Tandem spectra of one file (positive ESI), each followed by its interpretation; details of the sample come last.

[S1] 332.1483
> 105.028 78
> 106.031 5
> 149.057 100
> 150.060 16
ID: Ion formula C18H22NO5+; adduct and structure open. A better scan would help confirm this. Some main peaks are unassigned, so the spectrum may be mixed. It comes off at 6.2 min.

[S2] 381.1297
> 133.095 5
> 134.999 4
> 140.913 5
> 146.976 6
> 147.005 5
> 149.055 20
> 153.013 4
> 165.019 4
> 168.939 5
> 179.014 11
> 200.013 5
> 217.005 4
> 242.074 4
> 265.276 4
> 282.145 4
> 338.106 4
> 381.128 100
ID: Peaks explained: 165.019 C8H5O4+, 147.005 C6H4NaO3+. Tentative composition C20H22NaO6+. It comes off at 6.2 min.

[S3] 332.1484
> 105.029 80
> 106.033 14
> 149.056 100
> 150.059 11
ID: Ion formula C18H22NO5+; adduct and structure open. A better scan would help confirm this. Some main peaks are unassigned, so the spectrum may be mixed. It comes off at 6.2 min.

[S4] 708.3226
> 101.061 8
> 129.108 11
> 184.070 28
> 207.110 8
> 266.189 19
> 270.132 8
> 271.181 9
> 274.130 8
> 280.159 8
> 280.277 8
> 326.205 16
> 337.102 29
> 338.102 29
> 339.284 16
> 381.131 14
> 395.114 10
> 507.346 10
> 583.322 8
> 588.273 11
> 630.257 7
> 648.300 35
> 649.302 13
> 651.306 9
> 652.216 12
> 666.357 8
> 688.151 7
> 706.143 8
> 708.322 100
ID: Neutral losses: C2H4O2 to 648.300. Small ions: 101.061 C5H9O2+. It comes off at 6.3 min.

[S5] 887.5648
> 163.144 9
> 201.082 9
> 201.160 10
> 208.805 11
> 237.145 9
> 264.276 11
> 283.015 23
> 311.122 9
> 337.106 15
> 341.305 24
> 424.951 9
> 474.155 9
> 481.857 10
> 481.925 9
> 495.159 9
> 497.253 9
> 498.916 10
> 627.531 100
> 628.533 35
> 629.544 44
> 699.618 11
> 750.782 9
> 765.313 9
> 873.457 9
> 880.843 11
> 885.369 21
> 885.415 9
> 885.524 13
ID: Peaks explained: 627.531 C41H71O4+, 341.305 C21H41O3+. Likely the lipid PI 38:4 (C47H83O13P, [M+H]+). (p = 0.75). It comes off at 6.3 min.

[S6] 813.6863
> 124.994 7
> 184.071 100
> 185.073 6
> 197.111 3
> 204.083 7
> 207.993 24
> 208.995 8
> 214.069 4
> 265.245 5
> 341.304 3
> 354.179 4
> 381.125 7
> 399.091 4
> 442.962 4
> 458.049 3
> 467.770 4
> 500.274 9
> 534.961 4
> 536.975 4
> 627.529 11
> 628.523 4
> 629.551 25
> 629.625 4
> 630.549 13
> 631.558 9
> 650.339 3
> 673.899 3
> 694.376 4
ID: Tentative composition C47H94N2O6P+. It comes off at 6.3 min.

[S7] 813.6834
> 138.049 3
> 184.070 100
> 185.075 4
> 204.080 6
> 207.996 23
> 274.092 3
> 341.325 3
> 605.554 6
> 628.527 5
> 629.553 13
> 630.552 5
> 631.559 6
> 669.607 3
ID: Ion formula C47H94N2O6P+; adduct and structure open. It comes off at 6.5 min.

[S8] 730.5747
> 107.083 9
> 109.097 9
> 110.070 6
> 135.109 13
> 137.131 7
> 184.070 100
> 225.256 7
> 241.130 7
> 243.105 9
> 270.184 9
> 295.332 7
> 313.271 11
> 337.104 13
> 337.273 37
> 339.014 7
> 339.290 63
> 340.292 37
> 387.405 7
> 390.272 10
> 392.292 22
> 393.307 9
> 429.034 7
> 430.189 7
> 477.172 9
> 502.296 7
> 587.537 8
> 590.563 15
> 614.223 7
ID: Peaks explained: 590.563 C35H77NO3P+, 339.290 C21H39O3+, 337.273 C21H37O3+, 313.271 C19H37O3+. Tentative composition C41H81NO7P+. It comes off at 6.5 min.

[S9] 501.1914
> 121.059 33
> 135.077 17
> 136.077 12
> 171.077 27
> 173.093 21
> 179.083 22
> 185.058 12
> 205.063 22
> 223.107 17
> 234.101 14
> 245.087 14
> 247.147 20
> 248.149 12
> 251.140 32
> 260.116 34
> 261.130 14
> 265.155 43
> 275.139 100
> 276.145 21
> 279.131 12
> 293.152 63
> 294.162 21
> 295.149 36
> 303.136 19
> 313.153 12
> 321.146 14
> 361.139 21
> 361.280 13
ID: Ion formula C25H32F3O5S+; adduct and structure open. A better scan would help confirm this. Some main peaks are unassigned, so the spectrum may be mixed. It comes off at 6.5 min.

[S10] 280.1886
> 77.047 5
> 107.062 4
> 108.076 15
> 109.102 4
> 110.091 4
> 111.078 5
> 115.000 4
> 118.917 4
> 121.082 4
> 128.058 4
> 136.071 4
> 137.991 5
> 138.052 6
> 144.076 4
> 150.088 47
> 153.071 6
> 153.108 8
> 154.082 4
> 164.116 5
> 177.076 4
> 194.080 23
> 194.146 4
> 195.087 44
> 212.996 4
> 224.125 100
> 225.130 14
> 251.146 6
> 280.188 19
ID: Neutral losses: C4H8 to 224.125. Tentative composition C16H26NO3+. A better scan would help confirm this. Some main peaks are unassigned, so the spectrum may be mixed. It comes off at 6.6 min.

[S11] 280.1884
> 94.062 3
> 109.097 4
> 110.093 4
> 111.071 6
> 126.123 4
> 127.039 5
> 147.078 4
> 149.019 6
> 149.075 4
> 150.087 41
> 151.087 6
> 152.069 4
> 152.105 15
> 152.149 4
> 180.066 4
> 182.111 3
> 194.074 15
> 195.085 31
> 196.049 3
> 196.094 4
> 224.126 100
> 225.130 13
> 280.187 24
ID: Neutral losses: C4H8 to 224.126. Ion formula C16H26NO3+; adduct and structure open. A better scan would help confirm this. It comes off at 6.7 min.

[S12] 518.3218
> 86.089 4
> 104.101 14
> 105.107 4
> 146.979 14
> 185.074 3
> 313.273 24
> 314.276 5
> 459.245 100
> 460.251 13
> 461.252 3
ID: Neutral losses: C3H9N to 459.245. Fragment formulas: 459.245 C21H41NaO7P+, 313.273 C19H37O3+. Likely the lipid LPC 16:0 (C24H50NO7P, [M+Na]+). (p = 0.83). It comes off at 6.7 min.

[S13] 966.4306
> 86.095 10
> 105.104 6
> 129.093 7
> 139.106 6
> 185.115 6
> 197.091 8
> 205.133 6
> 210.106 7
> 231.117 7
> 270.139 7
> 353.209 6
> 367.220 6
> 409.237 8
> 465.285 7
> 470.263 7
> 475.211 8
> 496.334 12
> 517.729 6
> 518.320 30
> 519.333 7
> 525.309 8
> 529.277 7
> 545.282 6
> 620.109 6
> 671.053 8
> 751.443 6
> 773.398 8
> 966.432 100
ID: Small ions: 86.095 C5H12N+. Often a marker: 86.095 (leucine or isoleucine immonium); isomers are possible. It comes off at 6.7 min.

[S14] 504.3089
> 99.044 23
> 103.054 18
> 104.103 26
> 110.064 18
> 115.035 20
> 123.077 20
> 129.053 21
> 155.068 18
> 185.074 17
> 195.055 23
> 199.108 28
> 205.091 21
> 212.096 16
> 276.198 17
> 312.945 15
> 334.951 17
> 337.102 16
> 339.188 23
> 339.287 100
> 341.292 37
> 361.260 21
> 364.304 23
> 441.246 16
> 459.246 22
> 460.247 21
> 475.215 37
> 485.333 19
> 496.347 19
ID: Ion formula C25H47NO7P+; adduct and structure open. A better scan would help confirm this. It comes off at 6.7 min.

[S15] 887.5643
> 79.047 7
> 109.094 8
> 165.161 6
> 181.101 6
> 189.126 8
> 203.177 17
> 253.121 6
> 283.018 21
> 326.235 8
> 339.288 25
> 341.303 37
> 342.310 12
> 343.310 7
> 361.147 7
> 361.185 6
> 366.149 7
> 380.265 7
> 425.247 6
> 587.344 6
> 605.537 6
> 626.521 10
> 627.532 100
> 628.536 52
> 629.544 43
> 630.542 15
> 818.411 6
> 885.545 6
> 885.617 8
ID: Fragments: 627.532 C41H71O4+, 341.303 C21H41O3+, 339.288 C21H39O3+. Likely the lipid PI 38:4 (C47H83O13P, [M+H]+). (p = 0.75). It comes off at 6.7 min.

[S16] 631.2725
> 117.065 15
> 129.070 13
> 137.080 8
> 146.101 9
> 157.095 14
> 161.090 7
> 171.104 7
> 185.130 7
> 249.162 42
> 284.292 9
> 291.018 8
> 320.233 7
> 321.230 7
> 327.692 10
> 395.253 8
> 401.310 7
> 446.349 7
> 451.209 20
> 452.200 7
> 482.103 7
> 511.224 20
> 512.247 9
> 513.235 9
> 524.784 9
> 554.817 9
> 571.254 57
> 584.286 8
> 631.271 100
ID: Neutral losses: C2H4O2 to 571.254, C6H12O6 to 451.209. Tentative composition C31H44NaO12+. A better scan would help confirm this. (p = 0.74). It comes off at 6.8 min.

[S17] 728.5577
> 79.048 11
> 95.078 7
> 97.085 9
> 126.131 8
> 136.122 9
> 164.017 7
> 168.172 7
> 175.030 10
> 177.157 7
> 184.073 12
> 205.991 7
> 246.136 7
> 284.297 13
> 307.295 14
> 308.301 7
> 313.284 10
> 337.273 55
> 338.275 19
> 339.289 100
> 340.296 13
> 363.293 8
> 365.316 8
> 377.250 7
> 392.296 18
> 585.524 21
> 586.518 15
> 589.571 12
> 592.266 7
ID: Fragment formulas: 339.289 C21H39O3+, 337.273 C21H37O3+. Tentative composition C41H79NO7P+. (p = 0.75). It comes off at 6.8 min.

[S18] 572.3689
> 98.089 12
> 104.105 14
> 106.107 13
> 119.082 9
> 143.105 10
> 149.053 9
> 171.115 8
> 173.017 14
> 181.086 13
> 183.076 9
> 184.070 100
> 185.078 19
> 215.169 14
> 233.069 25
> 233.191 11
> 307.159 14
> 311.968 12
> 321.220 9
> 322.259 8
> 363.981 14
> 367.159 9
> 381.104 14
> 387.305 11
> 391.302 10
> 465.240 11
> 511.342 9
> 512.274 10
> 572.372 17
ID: Main product ions: 181.086 C10H13O3+, 104.105 C5H14NO+. Tentative composition C30H55NO7P+. It comes off at 7.0 min.

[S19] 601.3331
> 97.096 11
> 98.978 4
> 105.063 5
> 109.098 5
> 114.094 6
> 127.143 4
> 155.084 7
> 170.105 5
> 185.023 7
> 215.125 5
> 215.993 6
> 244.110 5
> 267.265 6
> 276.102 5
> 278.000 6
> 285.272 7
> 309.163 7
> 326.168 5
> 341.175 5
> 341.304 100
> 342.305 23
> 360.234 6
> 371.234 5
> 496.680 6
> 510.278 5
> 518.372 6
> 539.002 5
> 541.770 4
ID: Tentatively the lipid LPI 18:0 (C27H53O12P, [M+H]+). (p = 0.65). It comes off at 7.0 min.

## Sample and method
Sample origin: Homo sapiens
Acquired on: maXis
Sample metadata: extract: ethyl acetate and methanol; method: Bruker maXis Impact II, C18 reversed-phase LC-MS/MS; material: sputum; clinical group: cystic fibrosis
Dataset: Longitudinal CF Sputum Samples
MassIVE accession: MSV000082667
